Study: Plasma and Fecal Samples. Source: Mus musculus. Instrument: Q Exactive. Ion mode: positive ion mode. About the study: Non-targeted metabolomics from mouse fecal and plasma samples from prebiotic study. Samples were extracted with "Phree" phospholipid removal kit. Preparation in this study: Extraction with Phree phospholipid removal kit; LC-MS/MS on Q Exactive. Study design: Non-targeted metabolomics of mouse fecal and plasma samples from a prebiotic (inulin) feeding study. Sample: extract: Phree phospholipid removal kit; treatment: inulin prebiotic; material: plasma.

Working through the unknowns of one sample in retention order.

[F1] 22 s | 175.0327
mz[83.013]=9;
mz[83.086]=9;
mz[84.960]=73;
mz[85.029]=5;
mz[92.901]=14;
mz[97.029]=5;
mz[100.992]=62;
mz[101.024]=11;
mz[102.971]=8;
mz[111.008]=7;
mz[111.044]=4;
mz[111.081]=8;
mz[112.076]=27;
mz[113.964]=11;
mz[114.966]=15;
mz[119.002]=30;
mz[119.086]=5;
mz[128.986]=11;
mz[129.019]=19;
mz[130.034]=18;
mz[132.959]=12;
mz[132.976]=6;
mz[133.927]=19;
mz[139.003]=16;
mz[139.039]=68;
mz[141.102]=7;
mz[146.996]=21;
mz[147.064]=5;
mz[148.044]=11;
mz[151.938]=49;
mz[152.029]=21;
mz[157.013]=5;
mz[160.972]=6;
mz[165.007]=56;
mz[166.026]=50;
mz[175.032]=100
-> Unassigned.

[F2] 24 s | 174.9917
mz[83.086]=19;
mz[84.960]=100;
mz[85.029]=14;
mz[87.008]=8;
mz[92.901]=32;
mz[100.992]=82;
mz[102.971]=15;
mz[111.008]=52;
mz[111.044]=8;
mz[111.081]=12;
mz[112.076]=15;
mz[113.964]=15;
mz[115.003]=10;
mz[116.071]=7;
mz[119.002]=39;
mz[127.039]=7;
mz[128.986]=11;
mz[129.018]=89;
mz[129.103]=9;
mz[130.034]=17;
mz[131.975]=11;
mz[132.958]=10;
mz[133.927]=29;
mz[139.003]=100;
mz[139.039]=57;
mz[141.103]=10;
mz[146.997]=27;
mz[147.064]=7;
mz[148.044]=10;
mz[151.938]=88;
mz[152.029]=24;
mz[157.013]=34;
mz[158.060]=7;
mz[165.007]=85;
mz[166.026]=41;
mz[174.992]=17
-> Neutral losses: CO to 146.997, CH2O2 to 128.986, C2H2O3 to 100.992. By mass alone: 129.018 C5H5O4+, 115.003 C4H3O4+, 111.008 C5H3O3+, 87.008 C3H3O3+.

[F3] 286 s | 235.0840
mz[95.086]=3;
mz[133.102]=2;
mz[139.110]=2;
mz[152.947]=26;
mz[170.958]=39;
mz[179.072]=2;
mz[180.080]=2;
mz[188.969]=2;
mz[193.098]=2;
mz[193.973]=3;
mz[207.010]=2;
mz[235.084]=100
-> Likely inorganic or metal-containing ion. Estimated probability 0.80.

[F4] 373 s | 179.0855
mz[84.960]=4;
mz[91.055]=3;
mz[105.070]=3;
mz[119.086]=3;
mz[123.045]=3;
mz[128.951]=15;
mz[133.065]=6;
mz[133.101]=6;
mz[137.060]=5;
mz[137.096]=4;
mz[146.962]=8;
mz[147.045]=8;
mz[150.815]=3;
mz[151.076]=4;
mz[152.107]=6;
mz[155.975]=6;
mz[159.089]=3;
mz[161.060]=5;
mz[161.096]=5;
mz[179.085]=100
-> By mass alone: 105.070 C8H9+, 91.055 C7H7+.

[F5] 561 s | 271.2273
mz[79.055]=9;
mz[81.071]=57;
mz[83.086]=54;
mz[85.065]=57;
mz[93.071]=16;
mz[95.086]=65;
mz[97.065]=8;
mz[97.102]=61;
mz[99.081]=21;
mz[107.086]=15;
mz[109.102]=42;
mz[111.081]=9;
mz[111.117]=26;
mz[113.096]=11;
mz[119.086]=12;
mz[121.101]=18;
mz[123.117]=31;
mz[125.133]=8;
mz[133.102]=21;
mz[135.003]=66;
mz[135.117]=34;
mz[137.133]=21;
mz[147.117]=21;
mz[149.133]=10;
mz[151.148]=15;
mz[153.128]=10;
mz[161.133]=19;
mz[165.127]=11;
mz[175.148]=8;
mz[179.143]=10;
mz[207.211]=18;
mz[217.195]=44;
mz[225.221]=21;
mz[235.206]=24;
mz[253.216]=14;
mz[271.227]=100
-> Likely formula C16H30O3 ([M+H]+, ion C16H31O3+). Estimated probability 0.91.
Peak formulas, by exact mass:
79.055: C6H7+
81.071: C6H9+
83.086: C6H11+
85.065: C5H9O+
93.071: C7H9+
95.086: C7H11+
97.065: C6H9O+
97.102: C7H13+
99.081: C6H11O+
107.086: C8H11+
109.102: C8H13+
111.081: C7H11O+
111.117: C8H15+
113.096: C7H13O+
119.086: C9H11+
121.101: C9H13+
123.117: C9H15+
125.133: C9H17+
133.102: C10H13+
135.117: C10H15+
137.133: C10H17+
147.117: C11H15+
149.133: C11H17+
151.148: C11H19+
153.128: C10H17O+
175.148: C13H19+
207.211: C15H27+
217.195: C16H25+
225.221: C15H29O+
235.206: C16H27O+
253.216: C16H29O2+
271.227: precursor

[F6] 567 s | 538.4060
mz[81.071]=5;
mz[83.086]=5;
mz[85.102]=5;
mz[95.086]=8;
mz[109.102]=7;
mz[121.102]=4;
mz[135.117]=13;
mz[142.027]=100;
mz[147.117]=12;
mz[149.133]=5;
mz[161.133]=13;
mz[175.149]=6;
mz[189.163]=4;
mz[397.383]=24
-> Likely CCC(CCC(C)C1CCC2C3CC=C4CC(OP(=O)(O)OCCN)CCC4(C)C3CCC12C)C(C)C (C31H56NO4P, [M+H]+). Likely class: Steroids and steroid derivatives. Estimated probability 0.76.
Peak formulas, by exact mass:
81.071: C6H9+
83.086: C6H11+
85.102: C6H13+ (*C(CC)C(C)C)
95.086: C7H11+
109.102: C8H13+
121.102: C9H13+
135.117: C10H15+
142.027: C2H9NO4P+
147.117: C11H15+
149.133: C11H17+
161.133: C12H17+
175.149: C13H19+
189.163: C14H21+
397.383: C29H49+
Candidates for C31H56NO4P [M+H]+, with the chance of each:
CCC(CCC(C)C1CCC2C3CC=C4CC(OP(=O)(O)OCCN)CCC4(C)C3CCC12C)C(C)C: 0.76
something else: 0.24

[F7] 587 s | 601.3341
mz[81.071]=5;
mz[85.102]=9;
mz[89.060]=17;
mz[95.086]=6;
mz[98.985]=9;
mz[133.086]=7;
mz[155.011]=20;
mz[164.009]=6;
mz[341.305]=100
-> Likely the lipid LPI 18:0 (C27H53O12P, [M+H]+). Estimated probability 0.74.
Peak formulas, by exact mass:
81.071: C6H9+
85.102: C6H13+
89.060: C4H9O2+
95.086: C7H11+
98.985: H4O4P+
133.086: C6H13O3+
155.011: C3H8O5P+
341.305: C21H41O3+

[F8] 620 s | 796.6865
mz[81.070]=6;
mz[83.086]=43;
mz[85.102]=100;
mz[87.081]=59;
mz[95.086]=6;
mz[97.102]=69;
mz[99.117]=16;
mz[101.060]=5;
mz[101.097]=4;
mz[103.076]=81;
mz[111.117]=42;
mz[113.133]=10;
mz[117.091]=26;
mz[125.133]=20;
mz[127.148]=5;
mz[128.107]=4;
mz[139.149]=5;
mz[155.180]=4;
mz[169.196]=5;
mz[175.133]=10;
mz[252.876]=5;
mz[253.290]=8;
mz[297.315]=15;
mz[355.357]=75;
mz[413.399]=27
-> Likely formula C44H90O10 ([M+NH4]+, ion C44H94NO10+). Likely class: Organooxygen compounds. Estimated probability 0.79.
Peak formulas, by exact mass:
81.070: C6H9+
83.086: C6H11+
85.102: C6H13+
87.081: C5H11O+
95.086: C7H11+
97.102: C7H13+
99.117: C7H15+
101.060: C5H9O2+
101.097: C6H13O+
103.076: C5H11O2+
111.117: C8H15+
113.133: C8H17+
117.091: C6H13O2+
125.133: C9H17+
127.148: C9H19+
139.149: C10H19+
155.180: C11H23+
169.196: C12H25+
175.133: C9H19O3+
253.290: C18H37+
297.315: C20H41O+
355.357: C23H47O2+
413.399: C26H53O3+
Candidates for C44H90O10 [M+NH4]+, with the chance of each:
CCCCCCCCCCCCCCCCCCOCCOCC(C)OCC(C)OCC(C)OCC(C)OCC(C)OCC(C)OCC(C)OCC(C)O (in silico): 0.11
something else: 0.89
